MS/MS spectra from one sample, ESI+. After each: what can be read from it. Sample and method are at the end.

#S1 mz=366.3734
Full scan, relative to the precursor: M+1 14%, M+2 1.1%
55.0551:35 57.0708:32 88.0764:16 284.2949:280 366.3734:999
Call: Assigned ions: 284.2949 C18H38NO+, 88.0764 C4H10NO+, 57.0708 C4H9+, 55.0551 C4H7+. [M+H]+ of C24H47NO; probably N-cyclohexyloctadecanamide, CCCCCCCCCCCCCCCCCC(=O)NC1CCCCC1 or a near isomer. RT = 2.8 min.
Ranked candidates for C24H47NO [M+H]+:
  N-cyclohexyloctadecanamide, CCCCCCCCCCCCCCCCCC(=O)NC1CCCCC1, p=0.71
  something else, p=0.29

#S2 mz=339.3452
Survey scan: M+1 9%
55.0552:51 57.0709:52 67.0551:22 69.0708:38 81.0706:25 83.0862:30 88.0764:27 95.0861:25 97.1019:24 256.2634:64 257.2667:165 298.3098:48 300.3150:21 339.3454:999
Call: The ion is C22H44NO+. Class: Fatty Acyls. What was isolated is the M+1 isotope of that ion. RT = 2.9 min

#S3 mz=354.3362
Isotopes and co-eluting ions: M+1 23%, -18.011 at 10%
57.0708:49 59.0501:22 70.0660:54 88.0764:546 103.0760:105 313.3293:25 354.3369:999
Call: Ion C22H44NO2+, likely [M+H]+ of C22H43NO2; structure open. RT = 2.9 min.
Ranked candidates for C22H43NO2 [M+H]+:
  1-morpholin-4-yloctadecan-1-one, CCCCCCCCCCCCCCCCCC(=O)N1CCOCC1, p=0.27
  something else, p=0.73

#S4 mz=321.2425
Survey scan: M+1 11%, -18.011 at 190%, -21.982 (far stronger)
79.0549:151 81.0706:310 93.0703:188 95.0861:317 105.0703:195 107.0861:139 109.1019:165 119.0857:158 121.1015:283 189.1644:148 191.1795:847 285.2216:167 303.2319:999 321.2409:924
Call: Losses from the precursor: H2O to 303.2319, 2 H2O to 285.2216. By mass alone: 121.1015 C9H13+, 95.0861 C7H11+, 81.0706 C6H9+. RT = 2.9 min

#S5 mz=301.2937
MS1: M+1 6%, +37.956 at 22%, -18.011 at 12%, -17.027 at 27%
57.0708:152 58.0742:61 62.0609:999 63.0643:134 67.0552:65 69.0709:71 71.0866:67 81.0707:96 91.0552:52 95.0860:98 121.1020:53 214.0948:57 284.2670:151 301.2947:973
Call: Losses from the precursor: NH3 to 284.2670. [M+H]+ of C18H37NO2; probably Palmitoylethanolamide, CCCCCCCCCCCCCCCC(=O)NCCO or a near isomer. Class: Organonitrogen compounds. What was isolated is the M+1 isotope of that ion. RT = 2.9 min

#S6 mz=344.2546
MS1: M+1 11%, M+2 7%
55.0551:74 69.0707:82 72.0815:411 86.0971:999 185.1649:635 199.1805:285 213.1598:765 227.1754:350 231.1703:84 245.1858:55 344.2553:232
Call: Fragment formulas: 213.1598 C11H21N2O2+, 185.1649 C10H21N2O+, 86.0971 C5H12N+. Tentatively Val-Leu-Ile, CCC(C)C(NC(=O)C(CC(C)C)NC(=O)C(N)C(C)C)C(=O)O or a related isomer (C17H33N3O4, [M+H]+). Class: Polypeptides. RT = 3.2 min.
Ranked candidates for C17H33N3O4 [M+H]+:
  Val-Ile-Ile, CCC(C)C(NC(=O)C(NC(=O)C(N)C(C)C)C(C)CC)C(=O)O, p=0.06
  Val-Ile-Leu, CCC(C)C(NC(=O)C(N)C(C)C)C(=O)NC(CC(C)C)C(=O)O, p=0.04
  Val-Leu-Ile, CCC(C)C(NC(=O)C(CC(C)C)NC(=O)C(N)C(C)C)C(=O)O, p=0.03
  something else, p=0.87

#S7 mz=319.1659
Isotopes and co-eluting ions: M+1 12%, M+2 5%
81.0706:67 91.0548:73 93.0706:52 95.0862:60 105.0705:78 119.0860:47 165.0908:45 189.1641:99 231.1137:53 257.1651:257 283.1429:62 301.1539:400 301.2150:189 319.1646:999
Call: Tentative composition C17H23N2O4+. This scan alone may not settle the call. RT = 3.2 min

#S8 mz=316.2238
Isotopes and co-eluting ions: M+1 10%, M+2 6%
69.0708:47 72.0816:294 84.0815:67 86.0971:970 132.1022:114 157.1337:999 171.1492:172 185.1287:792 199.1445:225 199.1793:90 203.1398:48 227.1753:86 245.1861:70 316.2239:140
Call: Tentatively Ala-Leu-Ile, CCC(C)C(NC(=O)C(CC(C)C)NC(=O)C(C)N)C(=O)O or a related isomer (C15H29N3O4, [M+H]+). RT = 3.5 min

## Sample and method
Sample origin: Homo sapiens
Acquired on: Thermo Q Exactive HF hybrid Orbitrap
Preparation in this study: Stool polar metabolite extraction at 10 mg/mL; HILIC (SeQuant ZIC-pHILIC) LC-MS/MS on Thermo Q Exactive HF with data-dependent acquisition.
Material: feces
Clinical group: not peanut allergic (tolerant)
Sample metadata: allergic infant: Tolerant 8 yrs; chromatography: HILIC; SeQuant ZIC-pHILIC (150 x 2.1 mm,5um)
Dataset: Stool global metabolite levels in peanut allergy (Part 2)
